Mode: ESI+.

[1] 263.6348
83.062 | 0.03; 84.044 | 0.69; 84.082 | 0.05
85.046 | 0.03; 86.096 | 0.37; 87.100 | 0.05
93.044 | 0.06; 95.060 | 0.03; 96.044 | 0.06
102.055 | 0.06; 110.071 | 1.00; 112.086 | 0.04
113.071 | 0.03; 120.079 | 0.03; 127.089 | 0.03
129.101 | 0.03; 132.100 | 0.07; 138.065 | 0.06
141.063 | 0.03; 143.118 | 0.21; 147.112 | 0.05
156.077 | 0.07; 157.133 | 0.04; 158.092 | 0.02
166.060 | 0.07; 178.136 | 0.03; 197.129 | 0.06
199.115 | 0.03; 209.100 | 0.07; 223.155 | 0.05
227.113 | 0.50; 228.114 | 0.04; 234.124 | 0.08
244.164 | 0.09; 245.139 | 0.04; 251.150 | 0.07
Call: No annotation. It comes off at 87 s.

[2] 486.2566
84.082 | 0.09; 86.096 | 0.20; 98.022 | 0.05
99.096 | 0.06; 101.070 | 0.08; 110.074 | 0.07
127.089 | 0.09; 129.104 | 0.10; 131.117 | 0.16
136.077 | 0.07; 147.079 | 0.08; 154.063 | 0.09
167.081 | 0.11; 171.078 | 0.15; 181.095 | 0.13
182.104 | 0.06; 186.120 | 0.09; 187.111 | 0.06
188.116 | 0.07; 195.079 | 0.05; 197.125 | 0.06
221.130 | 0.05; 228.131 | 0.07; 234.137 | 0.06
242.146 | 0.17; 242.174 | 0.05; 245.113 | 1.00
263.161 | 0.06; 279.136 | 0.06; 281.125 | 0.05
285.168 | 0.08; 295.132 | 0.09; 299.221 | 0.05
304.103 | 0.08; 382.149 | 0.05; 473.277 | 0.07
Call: Best ion formula, uncertain: C21H36N5O8+. This scan alone may not settle the call. Confidence 0.68. It comes off at 98 s.
Peaks: m/z 86.096 C5H12N+; m/z 167.081 C8H11N2O2+; m/z 171.078 C10H9N3+•; m/z 182.104 C7H12N5O+; m/z 187.111 C13H15O+; m/z 197.125 C5H17N4O4+; m/z 228.131 C5H18N5O5+; m/z 242.146 C6H20N5O5+; m/z 242.174 C13H24NO3+; m/z 245.113 C10H17N2O5+; m/z 263.161 C11H23N2O5+; m/z 281.125 C12H17N4O4+; m/z 299.221 C17H31O4+; m/z 304.103 C12H18NO8+; m/z 382.149 C18H24NO8+

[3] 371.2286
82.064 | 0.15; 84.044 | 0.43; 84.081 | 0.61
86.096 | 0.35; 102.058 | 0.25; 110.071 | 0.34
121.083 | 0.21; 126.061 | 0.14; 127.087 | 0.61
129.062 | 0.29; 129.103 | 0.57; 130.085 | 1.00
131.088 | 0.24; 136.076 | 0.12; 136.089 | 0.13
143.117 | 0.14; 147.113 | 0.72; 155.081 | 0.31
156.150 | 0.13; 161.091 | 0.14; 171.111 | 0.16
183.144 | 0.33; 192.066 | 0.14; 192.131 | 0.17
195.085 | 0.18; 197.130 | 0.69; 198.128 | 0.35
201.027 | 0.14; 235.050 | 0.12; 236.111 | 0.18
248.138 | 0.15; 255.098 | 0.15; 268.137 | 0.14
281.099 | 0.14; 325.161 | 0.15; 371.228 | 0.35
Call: Composition C17H31N4O5+; not identified further. This scan alone may not settle the call. Confidence 0.93. It comes off at 91 s.
Peaks: m/z 82.064 C5H8N+; m/z 84.044 C4H6NO+; m/z 84.081 C5H10N+; m/z 86.096 C5H12N+; m/z 110.071 C5H8N3+; m/z 127.087 C6H11N2O+; m/z 129.103 C6H13N2O+; m/z 136.076 C8H10NO+; m/z 136.089 C9H12O+•; m/z 143.117 C7H15N2O+; m/z 147.113 C6H15N2O2+; m/z 155.081 C7H11N2O2+; m/z 156.150 C8H18N3+; m/z 161.091 C6H13N2O3+; m/z 192.066 C10H10NO3+; m/z 198.128 C14H16N+; m/z 255.098 C11H15N2O5+; m/z 371.228 precursor

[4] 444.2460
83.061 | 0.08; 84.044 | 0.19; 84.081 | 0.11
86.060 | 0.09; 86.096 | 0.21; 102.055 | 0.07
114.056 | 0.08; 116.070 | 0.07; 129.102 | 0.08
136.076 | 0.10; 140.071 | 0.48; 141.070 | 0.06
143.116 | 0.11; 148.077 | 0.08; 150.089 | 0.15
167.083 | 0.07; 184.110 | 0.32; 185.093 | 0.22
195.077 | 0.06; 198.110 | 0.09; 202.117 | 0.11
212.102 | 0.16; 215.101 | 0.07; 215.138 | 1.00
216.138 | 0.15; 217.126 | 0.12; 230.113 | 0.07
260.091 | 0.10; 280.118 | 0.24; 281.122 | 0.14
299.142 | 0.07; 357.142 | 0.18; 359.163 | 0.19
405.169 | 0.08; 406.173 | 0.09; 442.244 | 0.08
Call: C19H34N5O7+; most likely C19H33N5O7 as [M+H]+. No structure assigned. This scan alone may not settle the call. Confidence 0.91. It comes off at 97 s.
Peaks: m/z 83.061 C4H7N2+; m/z 84.044 C4H6NO+; m/z 84.081 C5H10N+; m/z 86.060 C4H8NO+; m/z 86.096 C5H12N+; m/z 102.055 C4H8NO2+; m/z 116.070 C5H10NO2+; m/z 129.102 C6H13N2O+; m/z 136.076 C8H10NO+; m/z 140.071 C7H10NO2+; m/z 141.070 C11H9+; m/z 195.077 C9H11N2O3+; m/z 212.102 C9H14N3O3+; m/z 215.138 C10H19N2O3+; m/z 216.138 C14H18NO+; m/z 230.113 C9H16N3O4+; m/z 280.118 C14H18NO5+; m/z 357.142 C14H21N4O7+
Ranked candidates for C19H33N5O7 [M+H]+: CC(C)C(NC(=O)C1CCCN1C(=O)C(NC(=O)C(N)CCC(N)=O)C(C)O)C(=O)O (in silico) 0.12; none of these 0.88

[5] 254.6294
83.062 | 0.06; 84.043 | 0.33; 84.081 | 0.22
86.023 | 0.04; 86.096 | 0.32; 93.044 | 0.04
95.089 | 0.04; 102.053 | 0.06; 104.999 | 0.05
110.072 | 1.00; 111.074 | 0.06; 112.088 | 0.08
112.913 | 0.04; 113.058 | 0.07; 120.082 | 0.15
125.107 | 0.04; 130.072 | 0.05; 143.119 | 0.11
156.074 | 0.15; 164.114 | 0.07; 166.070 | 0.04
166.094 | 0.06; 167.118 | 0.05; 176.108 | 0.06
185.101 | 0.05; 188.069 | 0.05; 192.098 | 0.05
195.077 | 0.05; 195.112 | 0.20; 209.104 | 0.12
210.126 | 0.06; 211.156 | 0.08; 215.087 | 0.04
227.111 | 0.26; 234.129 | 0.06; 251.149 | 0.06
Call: No confident match or formula. It comes off at 89 s.

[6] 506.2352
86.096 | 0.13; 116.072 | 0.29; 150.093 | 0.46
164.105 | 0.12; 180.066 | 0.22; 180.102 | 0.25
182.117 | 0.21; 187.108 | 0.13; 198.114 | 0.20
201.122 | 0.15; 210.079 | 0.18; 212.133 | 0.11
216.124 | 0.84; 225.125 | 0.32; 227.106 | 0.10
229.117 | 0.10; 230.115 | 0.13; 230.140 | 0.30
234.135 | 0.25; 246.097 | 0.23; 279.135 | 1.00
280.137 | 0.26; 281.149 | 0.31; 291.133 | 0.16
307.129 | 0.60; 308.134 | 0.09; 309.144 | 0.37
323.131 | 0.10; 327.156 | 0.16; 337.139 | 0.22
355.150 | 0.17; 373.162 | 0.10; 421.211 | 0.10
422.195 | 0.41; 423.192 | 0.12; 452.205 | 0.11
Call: C21H36N3O11+; most likely C21H35N3O11 as [M+H]+. No structure assigned. Confidence 0.75. It comes off at 84 s.
Peaks: m/z 86.096 C5H12N+; m/z 180.066 C9H10NO3+; m/z 180.102 C10H14NO2+; m/z 182.117 C10H16NO2+; m/z 187.108 C8H15N2O3+; m/z 198.114 C10H16NO3+; m/z 201.122 C9H17N2O3+; m/z 210.079 C13H10N2O+•; m/z 216.124 C10H18NO4+; m/z 225.125 C14H15N3+•; m/z 227.106 C15H15O2+; m/z 230.140 C14H18N2O+•; m/z 234.135 C13H18N2O2+•; m/z 246.097 C10H16NO6+; m/z 279.135 C14H19N2O4+; m/z 281.149 C14H21N2O4+; m/z 309.144 C15H21N2O5+; m/z 327.156 C15H23N2O6+; m/z 355.150 C16H23N2O7+; m/z 452.205 C21H30N3O8+
Ranked candidates for C21H35N3O11 [M+H]+: CC(C)C(NCC(=O)C(O)C(O)C(O)CO)C(=O)NC(CCC(=O)O)C(=O)N1CCCC1C(=O)O (in silico) 0.13; none of these 0.87

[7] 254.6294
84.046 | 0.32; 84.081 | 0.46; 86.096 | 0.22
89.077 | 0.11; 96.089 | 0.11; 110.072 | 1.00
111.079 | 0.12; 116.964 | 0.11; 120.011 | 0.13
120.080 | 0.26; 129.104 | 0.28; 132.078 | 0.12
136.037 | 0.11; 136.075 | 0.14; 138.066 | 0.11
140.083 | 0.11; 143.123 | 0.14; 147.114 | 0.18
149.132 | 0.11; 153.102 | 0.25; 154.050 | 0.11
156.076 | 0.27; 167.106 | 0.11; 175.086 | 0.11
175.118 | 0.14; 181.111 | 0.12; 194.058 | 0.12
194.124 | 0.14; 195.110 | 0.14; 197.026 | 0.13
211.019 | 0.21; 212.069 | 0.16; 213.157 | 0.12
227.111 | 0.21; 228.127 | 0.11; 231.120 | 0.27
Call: No confident match or formula. It comes off at 86 s.

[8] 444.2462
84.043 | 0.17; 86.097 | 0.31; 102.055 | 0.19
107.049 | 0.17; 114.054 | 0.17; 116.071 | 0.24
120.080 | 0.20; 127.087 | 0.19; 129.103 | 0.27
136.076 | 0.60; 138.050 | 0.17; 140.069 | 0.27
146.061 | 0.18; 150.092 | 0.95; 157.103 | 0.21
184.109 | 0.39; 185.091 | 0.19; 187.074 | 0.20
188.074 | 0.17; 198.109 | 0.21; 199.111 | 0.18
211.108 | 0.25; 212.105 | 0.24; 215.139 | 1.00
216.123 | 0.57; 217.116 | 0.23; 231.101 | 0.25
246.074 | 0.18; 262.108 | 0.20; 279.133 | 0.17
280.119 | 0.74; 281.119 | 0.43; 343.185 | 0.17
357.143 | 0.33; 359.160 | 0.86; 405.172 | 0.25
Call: C19H34N5O7+; most likely C19H33N5O7 as [M+H]+. No structure assigned. This scan alone may not settle the call. Confidence 0.91. It comes off at 94 s.
Peaks: m/z 86.097 C5H12N+; m/z 102.055 C4H8NO2+; m/z 107.049 C7H7O+; m/z 116.071 C5H10NO2+; m/z 127.087 C6H11N2O+; m/z 136.076 C8H10NO+; m/z 140.069 C5H8N4O+•; m/z 146.061 C9H8NO+; m/z 150.092 C9H12NO+; m/z 187.074 C10H9N3O+•; m/z 198.109 C5H16N3O5+; m/z 199.111 C14H15O+; m/z 211.108 C10H15N2O3+; m/z 215.139 C10H19N2O3+; m/z 231.101 C14H15O3+; m/z 246.074 C10H14O7+•; m/z 279.133 C14H19N2O4+; m/z 280.119 C14H18NO5+; m/z 343.185 C16H27N2O6+
Ranked candidates for C19H33N5O7 [M+H]+: CC(C)C(NC(=O)C1CCCN1C(=O)C(NC(=O)C(N)CCC(N)=O)C(C)O)C(=O)O (in silico) 0.12; none of these 0.88

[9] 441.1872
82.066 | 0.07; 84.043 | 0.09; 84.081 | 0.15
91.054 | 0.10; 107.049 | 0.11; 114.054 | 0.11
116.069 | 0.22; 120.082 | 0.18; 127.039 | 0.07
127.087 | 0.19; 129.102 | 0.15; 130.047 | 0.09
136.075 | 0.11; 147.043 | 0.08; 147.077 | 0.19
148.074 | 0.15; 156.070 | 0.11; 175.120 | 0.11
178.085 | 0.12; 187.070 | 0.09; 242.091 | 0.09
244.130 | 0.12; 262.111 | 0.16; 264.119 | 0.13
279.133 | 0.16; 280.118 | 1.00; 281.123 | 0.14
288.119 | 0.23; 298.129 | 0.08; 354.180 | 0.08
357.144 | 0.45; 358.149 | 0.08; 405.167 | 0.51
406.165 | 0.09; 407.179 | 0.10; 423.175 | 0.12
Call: C20H29N2O9+; most likely C20H28N2O9 as [M+H]+. No structure assigned. Likely class: Carboxylic acids and derivatives. Confidence 0.88. It comes off at 82 s.
Peaks: m/z 82.066 C5H8N+; m/z 84.081 C5H10N+; m/z 91.054 C7H7+; m/z 107.049 C7H7O+; m/z 114.054 C5H8NO2+; m/z 127.039 C6H7O3+; m/z 127.087 C6H11N2O+; m/z 129.102 C6H13N2O+; m/z 136.075 C8H10NO+; m/z 147.043 C9H7O2+; m/z 147.077 C5H11N2O3+; m/z 262.111 C17H14N2O+•; m/z 279.133 C14H19N2O4+; m/z 280.118 C14H18NO5+; m/z 298.129 C14H20NO6+; m/z 357.144 C19H21N2O5+; m/z 405.167 C20H25N2O7+; m/z 423.175 C20H27N2O8+
Ranked candidates for C20H28N2O9 [M+H]+: O=C(CNC(Cc1ccc(O)cc1)C(=O)N1CCCC1C(=O)O)C(O)C(O)C(O)CO (in silico) 0.07; O=C(O)C1CCCN1C(=O)C(Cc1ccc(O)cc1)NCC1(O)OC(CO)C(O)C1O (in silico) 0.06; none of these 0.87

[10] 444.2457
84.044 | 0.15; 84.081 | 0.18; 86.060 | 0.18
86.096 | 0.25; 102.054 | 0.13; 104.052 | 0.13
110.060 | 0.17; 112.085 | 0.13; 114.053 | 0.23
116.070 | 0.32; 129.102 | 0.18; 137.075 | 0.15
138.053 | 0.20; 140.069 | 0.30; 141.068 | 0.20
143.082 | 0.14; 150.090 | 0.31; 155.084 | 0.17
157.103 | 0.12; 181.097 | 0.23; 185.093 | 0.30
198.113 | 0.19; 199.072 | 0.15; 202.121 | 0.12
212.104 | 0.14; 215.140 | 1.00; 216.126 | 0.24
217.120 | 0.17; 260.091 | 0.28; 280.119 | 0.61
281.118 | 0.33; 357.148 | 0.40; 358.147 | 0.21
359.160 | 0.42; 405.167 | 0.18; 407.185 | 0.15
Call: C19H34N5O7+; most likely C19H33N5O7 as [M+H]+. No structure assigned. This scan alone may not settle the call. Confidence 0.91. It comes off at 95 s.
Peaks: m/z 84.044 C4H6NO+; m/z 84.081 C5H10N+; m/z 86.060 C4H8NO+; m/z 86.096 C5H12N+; m/z 110.060 C6H8NO+; m/z 116.070 C5H10NO2+; m/z 129.102 C6H13N2O+; m/z 140.069 C5H8N4O+•; m/z 143.082 C6H11N2O2+; m/z 150.090 C7H10N4+•; m/z 181.097 C9H13N2O2+; m/z 198.113 C10H16NO3+; m/z 199.072 C8H11N2O4+; m/z 212.104 C9H14N3O3+; m/z 215.140 C10H19N2O3+; m/z 216.126 C13H16N2O+•; m/z 217.120 C9H17N2O4+; m/z 280.119 C14H18NO5+; m/z 358.147 C14H22N4O7+•
Ranked candidates for C19H33N5O7 [M+H]+: CC(C)C(NC(=O)C1CCCN1C(=O)C(NC(=O)C(N)CCC(N)=O)C(C)O)C(=O)O (in silico) 0.12; none of these 0.88

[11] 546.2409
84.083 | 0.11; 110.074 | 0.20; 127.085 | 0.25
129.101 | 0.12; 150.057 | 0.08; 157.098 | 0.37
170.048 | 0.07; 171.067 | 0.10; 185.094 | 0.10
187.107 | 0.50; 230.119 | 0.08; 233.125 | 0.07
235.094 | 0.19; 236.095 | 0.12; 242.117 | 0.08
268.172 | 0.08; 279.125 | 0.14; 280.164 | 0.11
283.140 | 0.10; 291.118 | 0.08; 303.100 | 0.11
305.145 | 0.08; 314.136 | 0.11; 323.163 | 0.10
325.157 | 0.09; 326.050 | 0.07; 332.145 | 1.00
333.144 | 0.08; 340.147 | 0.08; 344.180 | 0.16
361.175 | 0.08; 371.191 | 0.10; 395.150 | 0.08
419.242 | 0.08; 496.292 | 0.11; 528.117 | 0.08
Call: Best ion formula, uncertain: C22H36N5O11+. Confidence 0.70. It comes off at 95 s.
Peaks: m/z 157.098 C7H13N2O2+; m/z 171.067 C9H7N4+; m/z 185.094 C11H11N3+•; m/z 187.107 C8H15N2O3+; m/z 233.125 C8H17N4O4+; m/z 235.094 C11H13N3O3+•; m/z 236.095 C15H12N2O+•; m/z 242.117 C15H16NO2+; m/z 279.125 C16H15N4O+; m/z 280.164 C14H22N3O3+; m/z 291.118 C11H19N2O7+; m/z 305.145 C11H21N4O6+; m/z 314.136 C13H20N3O6+; m/z 326.050 C13H12NO9+; m/z 332.145 C13H22N3O7+; m/z 333.144 C17H21N2O5+; m/z 340.147 C10H22N5O8+; m/z 344.180 C15H26N3O6+; m/z 361.175 C19H25N2O5+

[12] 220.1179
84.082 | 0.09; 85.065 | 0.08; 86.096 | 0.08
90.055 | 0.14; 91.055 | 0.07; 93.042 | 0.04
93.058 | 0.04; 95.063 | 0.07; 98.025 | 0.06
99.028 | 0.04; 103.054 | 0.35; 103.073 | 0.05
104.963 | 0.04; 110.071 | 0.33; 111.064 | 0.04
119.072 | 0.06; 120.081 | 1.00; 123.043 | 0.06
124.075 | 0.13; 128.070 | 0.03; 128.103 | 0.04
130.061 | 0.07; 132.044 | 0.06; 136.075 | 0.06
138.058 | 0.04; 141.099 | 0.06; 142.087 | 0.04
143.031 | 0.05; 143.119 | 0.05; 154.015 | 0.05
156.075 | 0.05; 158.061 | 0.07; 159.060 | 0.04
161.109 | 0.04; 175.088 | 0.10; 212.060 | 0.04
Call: Best ion formula, uncertain: C9H18NO5+. Confidence 0.66. It comes off at 82 s.
Peaks: m/z 85.065 C5H9O+; m/z 86.096 C5H12N+; m/z 90.055 C3H8NO2+; m/z 103.054 C8H7+; m/z 123.043 C7H7O2+; m/z 124.075 C7H10NO+; m/z 132.044 C8H6NO+; m/z 136.075 C8H10NO+

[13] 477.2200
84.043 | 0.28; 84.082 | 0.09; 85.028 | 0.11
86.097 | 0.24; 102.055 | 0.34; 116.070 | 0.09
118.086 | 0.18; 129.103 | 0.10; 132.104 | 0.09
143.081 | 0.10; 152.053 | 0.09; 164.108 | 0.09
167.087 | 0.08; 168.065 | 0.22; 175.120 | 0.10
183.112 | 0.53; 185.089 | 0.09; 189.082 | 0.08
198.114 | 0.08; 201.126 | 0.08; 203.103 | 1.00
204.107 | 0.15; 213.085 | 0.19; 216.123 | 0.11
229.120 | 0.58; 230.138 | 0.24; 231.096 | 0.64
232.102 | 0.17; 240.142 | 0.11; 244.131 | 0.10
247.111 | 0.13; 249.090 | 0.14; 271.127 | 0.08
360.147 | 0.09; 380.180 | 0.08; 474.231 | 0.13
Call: Reads as magnesium adduct ion (MgC15H39N3O10S+). Confidence 0.54. It comes off at 85 s.

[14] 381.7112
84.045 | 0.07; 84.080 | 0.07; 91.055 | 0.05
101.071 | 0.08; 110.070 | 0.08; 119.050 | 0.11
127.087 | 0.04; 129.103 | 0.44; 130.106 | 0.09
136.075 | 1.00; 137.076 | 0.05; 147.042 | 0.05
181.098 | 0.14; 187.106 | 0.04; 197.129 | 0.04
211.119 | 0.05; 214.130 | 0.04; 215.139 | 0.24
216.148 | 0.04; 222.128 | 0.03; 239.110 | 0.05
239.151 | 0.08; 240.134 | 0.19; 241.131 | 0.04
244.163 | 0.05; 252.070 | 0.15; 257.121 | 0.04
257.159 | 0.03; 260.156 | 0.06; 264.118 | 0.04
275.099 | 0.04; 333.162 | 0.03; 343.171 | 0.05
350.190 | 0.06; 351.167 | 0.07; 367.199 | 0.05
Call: Fragments with one fitting formula: 129.103 C6H13N2O+, 101.071 C4H9N2O+, 84.080 C5H10N+, 84.045 C4H6NO+. It comes off at 98 s.

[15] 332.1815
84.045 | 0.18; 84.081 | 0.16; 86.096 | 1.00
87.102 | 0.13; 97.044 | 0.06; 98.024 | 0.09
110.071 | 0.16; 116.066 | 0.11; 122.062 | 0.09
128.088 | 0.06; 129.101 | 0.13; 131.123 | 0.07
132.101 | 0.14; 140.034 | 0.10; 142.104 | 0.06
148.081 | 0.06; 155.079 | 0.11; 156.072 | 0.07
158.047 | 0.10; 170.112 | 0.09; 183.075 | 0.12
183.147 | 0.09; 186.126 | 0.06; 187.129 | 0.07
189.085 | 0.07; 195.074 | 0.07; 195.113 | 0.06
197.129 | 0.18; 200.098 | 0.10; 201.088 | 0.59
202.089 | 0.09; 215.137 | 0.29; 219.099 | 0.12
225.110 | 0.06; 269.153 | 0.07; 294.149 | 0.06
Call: Best ion formula, uncertain: C14H26N3O6+. Confidence 0.53. It comes off at 82 s.
Peaks: m/z 84.045 C4H6NO+; m/z 84.081 C5H10N+; m/z 86.096 C5H12N+; m/z 98.024 C4H4NO2+; m/z 110.071 C5H8N3+; m/z 132.101 C6H14NO2+; m/z 140.034 C6H6NO3+; m/z 183.075 C8H11N2O3+; m/z 195.113 C10H15N2O2+; m/z 197.129 C10H17N2O2+; m/z 201.088 C8H13N2O4+; m/z 219.099 C11H13N3O2+•
Ranked candidates for C14H25N3O6 [M+H]+: Ile-Glu-Ala, CCC(C)C(N)C(=O)NC(CCC(=O)O)C(=O)NC(C)C(=O)O 0.10; Ala-Glu-Ile, CCC(C)C(NC(=O)C(CCC(=O)O)NC(=O)C(C)N)C(=O)O 0.03; none of these 0.87

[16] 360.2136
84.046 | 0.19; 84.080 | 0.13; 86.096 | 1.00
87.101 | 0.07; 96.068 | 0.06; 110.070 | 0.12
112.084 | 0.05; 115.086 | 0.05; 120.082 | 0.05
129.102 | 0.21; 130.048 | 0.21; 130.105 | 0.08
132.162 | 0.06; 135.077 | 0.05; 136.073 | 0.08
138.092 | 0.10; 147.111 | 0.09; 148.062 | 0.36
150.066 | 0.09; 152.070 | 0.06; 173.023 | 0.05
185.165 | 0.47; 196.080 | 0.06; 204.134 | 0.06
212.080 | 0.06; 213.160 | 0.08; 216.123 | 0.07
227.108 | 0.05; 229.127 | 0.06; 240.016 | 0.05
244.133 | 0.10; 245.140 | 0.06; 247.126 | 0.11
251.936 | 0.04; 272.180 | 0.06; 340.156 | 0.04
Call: [M+H]+ of C16H29N3O6; a weak lead is Leu-Val-Glu, CC(C)CC(N)C(=O)NC(C(=O)NC(CCC(=O)O)C(=O)O)C(C)C or something close to it. Confidence 0.52. It comes off at 90 s.
Peaks: m/z 84.080 C5H10N+; m/z 86.096 C5H12N+; m/z 115.086 C5H11N2O+; m/z 129.102 C6H13N2O+; m/z 135.077 C4H11N2O3+; m/z 138.092 C8H12NO+; m/z 148.062 C8H8N2O+•; m/z 152.070 C8H10NO2+; m/z 185.165 C10H21N2O+; m/z 204.134 C8H18N3O3+; m/z 213.160 C11H21N2O2+; m/z 216.123 C10H18NO4+; m/z 244.133 C15H18NO2+
Ranked candidates for C16H29N3O6 [M+H]+: Leu-Val-Glu, CC(C)CC(N)C(=O)NC(C(=O)NC(CCC(=O)O)C(=O)O)C(C)C 0.28; Ile-Val-Glu, CCC(C)C(N)C(=O)NC(C(=O)NC(CCC(=O)O)C(=O)O)C(C)C 0.13; none of these 0.59

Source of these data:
Species: Parabacteroides merdae
Instrument: maXis
Sample: method: polar C18 reverse phase, positive ESI, maXis Q-ToF; material: bacterial culture; time: 72 h anaerobic incubation; medium: reinforced clostridial medium with bile salts; extract: methanol; strain: Parabacteroides merdae CL09T00C40
Project: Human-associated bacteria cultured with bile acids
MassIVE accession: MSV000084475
